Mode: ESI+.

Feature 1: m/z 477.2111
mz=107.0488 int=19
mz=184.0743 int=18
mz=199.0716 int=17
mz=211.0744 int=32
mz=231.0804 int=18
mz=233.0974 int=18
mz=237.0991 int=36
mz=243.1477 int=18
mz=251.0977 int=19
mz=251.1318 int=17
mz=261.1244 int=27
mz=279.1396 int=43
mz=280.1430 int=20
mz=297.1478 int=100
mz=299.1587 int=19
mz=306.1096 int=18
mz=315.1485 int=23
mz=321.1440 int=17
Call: Likely formula C25H32O9 ([M+H]+, ion C25H33O9+). This scan alone may not settle the call. Confidence 0.78. Eluted at 203 s.
Peak assignments: 297.1478 C19H21O3+ (loss of C6H12O6); 279.1396 C19H19O2+ (loss of C6H14O7); 261.1244 C19H17O+; 237.0991 C9H17O7+; 233.0974 C17H13O+; 231.0804 C17H11O+; 211.0744 C14H11O2+; 107.0488 C7H7O+

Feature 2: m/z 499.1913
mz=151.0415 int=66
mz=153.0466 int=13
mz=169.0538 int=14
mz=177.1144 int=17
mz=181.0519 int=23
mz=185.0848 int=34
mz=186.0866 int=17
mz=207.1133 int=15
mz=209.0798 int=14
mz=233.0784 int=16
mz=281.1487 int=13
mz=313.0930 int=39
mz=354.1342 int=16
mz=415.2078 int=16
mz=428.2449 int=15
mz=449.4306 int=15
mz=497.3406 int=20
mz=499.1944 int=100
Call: Composition C25H32NaO9+; not identified further. Another ion of the same compound would help confirm this. Eluted at 204 s.

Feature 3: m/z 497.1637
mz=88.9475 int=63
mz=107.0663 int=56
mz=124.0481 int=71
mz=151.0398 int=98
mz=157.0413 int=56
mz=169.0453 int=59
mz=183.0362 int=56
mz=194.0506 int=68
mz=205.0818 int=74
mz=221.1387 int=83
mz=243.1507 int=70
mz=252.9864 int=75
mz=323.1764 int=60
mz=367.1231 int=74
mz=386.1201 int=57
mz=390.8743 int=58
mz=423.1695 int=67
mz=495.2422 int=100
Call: Ion formula probably C23H29O12+. This scan alone may not settle the call. Some main peaks are unassigned, so the spectrum may be mixed. Eluted at 205 s.

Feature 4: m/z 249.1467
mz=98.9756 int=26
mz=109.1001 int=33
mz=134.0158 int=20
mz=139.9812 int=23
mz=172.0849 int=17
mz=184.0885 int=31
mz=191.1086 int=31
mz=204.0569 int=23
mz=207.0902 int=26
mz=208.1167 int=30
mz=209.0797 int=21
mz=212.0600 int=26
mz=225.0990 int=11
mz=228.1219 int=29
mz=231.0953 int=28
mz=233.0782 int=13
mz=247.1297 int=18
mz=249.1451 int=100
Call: Ion formula probably C15H21O3+. Another ion of the same compound would help confirm this. Eluted at 211 s.

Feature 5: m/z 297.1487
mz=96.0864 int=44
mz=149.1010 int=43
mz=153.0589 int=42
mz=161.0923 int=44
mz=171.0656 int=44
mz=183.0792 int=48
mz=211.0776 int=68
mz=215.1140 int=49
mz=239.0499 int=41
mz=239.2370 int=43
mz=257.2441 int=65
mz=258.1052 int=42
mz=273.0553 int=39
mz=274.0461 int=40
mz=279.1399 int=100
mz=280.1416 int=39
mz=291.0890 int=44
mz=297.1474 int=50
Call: Ion formula probably C19H21O3+. Some main peaks are unassigned, so the spectrum may be mixed. Eluted at 212 s.

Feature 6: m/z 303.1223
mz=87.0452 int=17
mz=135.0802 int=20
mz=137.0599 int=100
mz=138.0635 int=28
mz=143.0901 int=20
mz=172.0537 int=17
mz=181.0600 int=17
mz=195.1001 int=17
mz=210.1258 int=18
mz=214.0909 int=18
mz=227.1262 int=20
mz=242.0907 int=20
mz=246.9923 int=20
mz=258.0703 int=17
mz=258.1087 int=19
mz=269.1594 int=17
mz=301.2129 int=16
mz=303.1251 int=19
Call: Ion formula probably C17H19O5+. This scan alone may not settle the call. Some main peaks are unassigned, so the spectrum may be mixed. Eluted at 214 s.

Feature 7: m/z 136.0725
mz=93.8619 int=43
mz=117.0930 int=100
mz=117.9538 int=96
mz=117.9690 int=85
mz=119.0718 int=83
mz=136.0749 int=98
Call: Ion formula probably C6H11NNaO+. Another ion of the same compound would help confirm this. Eluted at 216 s.

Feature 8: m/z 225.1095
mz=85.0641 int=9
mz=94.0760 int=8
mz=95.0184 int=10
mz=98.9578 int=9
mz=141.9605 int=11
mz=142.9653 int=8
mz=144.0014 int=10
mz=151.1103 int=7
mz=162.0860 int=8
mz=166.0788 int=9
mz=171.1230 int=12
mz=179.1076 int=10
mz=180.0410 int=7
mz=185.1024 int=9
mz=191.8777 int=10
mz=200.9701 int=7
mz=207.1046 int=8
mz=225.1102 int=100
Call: Composition C10H18NaO4+; not identified further. Another ion of the same compound would help confirm this. Eluted at 217 s.

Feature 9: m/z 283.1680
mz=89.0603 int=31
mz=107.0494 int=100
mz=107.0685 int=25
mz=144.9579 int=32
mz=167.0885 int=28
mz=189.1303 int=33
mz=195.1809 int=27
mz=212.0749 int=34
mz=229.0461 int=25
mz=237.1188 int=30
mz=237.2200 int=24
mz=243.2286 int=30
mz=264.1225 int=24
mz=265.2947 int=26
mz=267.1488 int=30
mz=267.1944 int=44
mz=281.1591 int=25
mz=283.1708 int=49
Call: Ion formula probably C19H23O2+. This scan alone may not settle the call. Some main peaks are unassigned, so the spectrum may be mixed. Eluted at 222 s.

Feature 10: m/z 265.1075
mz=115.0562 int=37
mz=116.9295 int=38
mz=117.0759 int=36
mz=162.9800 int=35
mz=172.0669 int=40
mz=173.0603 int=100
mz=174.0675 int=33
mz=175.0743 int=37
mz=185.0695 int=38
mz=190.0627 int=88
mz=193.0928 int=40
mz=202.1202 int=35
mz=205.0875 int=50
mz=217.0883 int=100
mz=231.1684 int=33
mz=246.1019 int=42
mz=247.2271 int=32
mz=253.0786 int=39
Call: Ion formula probably C14H17O5+. Some main peaks are unassigned, so the spectrum may be mixed. Eluted at 222 s.

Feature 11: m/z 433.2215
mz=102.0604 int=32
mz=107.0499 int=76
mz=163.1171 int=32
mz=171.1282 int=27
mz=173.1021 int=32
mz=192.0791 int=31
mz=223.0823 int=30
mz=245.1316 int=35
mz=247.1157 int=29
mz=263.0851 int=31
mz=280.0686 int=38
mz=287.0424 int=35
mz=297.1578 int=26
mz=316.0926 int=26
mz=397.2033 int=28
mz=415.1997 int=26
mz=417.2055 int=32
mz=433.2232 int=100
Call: Composition C24H33O7+; not identified further. This scan alone may not settle the call. Some main peaks are unassigned, so the spectrum may be mixed. Eluted at 224 s.

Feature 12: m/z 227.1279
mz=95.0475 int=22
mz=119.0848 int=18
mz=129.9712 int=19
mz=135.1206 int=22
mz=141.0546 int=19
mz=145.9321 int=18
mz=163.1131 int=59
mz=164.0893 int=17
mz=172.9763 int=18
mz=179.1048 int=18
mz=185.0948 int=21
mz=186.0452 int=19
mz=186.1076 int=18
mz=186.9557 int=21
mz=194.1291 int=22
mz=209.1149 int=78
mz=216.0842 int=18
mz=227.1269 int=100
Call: Ion formula probably C12H19O4+. Some main peaks are unassigned, so the spectrum may be mixed. Eluted at 227 s.

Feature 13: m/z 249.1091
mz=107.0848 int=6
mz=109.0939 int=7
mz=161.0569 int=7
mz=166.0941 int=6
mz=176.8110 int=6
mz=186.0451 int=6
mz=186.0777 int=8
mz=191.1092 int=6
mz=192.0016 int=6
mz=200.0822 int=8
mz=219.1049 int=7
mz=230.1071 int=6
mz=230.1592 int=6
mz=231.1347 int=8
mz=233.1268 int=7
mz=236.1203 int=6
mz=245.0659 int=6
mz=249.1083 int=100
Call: Ion formula probably C12H18NaO4+. Another ion of the same compound would help confirm this. Eluted at 228 s.

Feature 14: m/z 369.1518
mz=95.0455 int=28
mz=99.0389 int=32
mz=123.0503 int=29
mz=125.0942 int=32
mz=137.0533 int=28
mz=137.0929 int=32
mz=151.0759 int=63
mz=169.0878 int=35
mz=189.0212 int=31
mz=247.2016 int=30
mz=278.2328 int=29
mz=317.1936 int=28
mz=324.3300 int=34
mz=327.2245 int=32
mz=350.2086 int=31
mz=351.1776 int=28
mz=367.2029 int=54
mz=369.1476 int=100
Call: Composition C16H26NaO8+; not identified further. Another ion of the same compound would help confirm this. Some main peaks are unassigned, so the spectrum may be mixed. Eluted at 229 s.

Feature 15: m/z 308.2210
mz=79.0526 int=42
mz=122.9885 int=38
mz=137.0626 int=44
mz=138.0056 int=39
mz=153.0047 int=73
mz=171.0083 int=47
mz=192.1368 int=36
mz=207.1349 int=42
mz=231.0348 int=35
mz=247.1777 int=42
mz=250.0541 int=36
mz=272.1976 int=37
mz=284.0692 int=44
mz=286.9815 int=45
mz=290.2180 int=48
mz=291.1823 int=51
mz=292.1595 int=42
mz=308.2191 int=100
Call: Ion formula probably C18H30NO3+. This scan alone may not settle the call. Some main peaks are unassigned, so the spectrum may be mixed. Eluted at 229 s.

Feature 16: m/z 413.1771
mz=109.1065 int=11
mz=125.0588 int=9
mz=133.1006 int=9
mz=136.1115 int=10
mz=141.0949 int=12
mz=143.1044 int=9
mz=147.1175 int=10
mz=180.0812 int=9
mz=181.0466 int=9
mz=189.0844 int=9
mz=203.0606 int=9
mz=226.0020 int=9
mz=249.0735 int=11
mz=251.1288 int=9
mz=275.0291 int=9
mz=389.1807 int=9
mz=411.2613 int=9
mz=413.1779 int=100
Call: Ion formula probably C18H30NaO9+. Another ion of the same compound would help confirm this. Eluted at 230 s.

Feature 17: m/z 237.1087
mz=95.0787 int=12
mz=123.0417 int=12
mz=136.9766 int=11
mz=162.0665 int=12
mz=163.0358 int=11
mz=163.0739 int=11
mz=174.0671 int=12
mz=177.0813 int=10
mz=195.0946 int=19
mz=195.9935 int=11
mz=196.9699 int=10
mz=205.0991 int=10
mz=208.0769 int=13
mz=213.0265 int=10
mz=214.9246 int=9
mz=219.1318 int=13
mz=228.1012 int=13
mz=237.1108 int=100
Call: Ion formula probably C11H18NaO4+. Another ion of the same compound would help confirm this. Eluted at 233 s.

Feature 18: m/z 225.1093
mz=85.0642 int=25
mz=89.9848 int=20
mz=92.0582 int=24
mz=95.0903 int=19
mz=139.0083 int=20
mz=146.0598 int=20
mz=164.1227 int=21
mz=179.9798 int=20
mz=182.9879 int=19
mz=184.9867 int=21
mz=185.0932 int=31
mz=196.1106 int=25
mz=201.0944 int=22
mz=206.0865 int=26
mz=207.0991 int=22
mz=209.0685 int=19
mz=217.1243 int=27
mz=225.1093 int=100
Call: Ion formula probably C10H18NaO4+. Another ion of the same compound would help confirm this. Some main peaks are unassigned, so the spectrum may be mixed. Eluted at 237 s.

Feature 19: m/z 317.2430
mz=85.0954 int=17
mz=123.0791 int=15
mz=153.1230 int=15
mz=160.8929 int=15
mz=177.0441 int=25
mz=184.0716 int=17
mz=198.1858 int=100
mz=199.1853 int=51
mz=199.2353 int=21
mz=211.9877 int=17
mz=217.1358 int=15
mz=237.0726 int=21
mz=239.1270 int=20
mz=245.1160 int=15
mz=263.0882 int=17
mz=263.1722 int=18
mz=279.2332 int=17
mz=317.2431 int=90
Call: Ion formula probably C16H33N2O4+. This scan alone may not settle the call. Some main peaks are unassigned, so the spectrum may be mixed. Eluted at 238 s.

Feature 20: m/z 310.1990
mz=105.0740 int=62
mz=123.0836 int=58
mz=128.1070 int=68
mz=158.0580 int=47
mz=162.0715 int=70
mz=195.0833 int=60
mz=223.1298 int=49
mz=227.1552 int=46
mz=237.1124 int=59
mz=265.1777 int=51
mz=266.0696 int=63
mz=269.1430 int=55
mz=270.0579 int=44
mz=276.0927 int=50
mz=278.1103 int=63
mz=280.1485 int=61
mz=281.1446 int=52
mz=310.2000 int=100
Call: Ion formula probably C17H28NO4+. This scan alone may not settle the call. Some main peaks are unassigned, so the spectrum may be mixed. Eluted at 241 s.

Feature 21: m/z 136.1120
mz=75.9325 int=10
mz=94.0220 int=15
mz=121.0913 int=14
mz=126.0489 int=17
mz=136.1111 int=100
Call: Ion formula probably C9H14N+. This scan alone may not settle the call. Eluted at 242 s.

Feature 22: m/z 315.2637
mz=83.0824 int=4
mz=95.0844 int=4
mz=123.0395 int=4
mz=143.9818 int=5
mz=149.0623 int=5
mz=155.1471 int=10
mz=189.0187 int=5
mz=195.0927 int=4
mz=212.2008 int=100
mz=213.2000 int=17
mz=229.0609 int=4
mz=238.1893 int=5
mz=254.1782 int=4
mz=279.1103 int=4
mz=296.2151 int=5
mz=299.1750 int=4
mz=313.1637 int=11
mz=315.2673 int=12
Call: Composition C17H35N2O3+; not identified further. This scan alone may not settle the call. Confidence 0.93. Eluted at 243 s.
Possible structures for C17H34N2O3 [M+H]+ (probability): 2-[3-(decanoylamino)propyl-dimethylazaniumyl]acetate, CCCCCCCCCC(=O)NCCC[N+](C)(C)CC(=O)[O-]: 43%; something else: 57%
Peak assignments: 315.2673 C17H35N2O3+ (precursor); 212.2008 C13H26NO+ (loss of C4H9NO2); 95.0844 C7H11+

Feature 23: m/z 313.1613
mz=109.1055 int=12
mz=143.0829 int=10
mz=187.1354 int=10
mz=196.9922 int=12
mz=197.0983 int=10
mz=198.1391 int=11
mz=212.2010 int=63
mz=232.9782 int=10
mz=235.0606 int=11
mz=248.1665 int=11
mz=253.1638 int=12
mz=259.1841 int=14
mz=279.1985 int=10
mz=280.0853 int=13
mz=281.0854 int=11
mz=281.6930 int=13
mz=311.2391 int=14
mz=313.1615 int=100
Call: Ion formula probably C14H26NaO6+. Another ion of the same compound would help confirm this. Some main peaks are unassigned, so the spectrum may be mixed. Eluted at 244 s.

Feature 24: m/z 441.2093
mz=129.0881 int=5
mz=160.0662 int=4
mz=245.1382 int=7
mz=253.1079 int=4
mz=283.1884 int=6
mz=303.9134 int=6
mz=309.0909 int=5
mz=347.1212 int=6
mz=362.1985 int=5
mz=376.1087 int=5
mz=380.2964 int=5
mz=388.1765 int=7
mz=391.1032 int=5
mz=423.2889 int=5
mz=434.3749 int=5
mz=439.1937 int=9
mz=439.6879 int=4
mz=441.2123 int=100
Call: Ion formula probably C20H34NaO9+. Another ion of the same compound would help confirm this. Eluted at 248 s.

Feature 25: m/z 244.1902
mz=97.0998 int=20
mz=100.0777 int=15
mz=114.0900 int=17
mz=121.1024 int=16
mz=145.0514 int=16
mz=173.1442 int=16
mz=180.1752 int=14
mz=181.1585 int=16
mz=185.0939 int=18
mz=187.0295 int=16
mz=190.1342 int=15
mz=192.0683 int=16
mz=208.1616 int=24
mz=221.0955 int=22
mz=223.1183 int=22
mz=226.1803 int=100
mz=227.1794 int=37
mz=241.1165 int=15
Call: Ion formula probably C13H26NO3+. Some main peaks are unassigned, so the spectrum may be mixed. Eluted at 248 s.

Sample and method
Source: Homo sapiens
Acquired on: maXis
Extract: ethanol-water (1:1)
Method: maXis Impact, ESI positive
Material: phone surface swab
Time: 4 months after first collection (Time2)
Project: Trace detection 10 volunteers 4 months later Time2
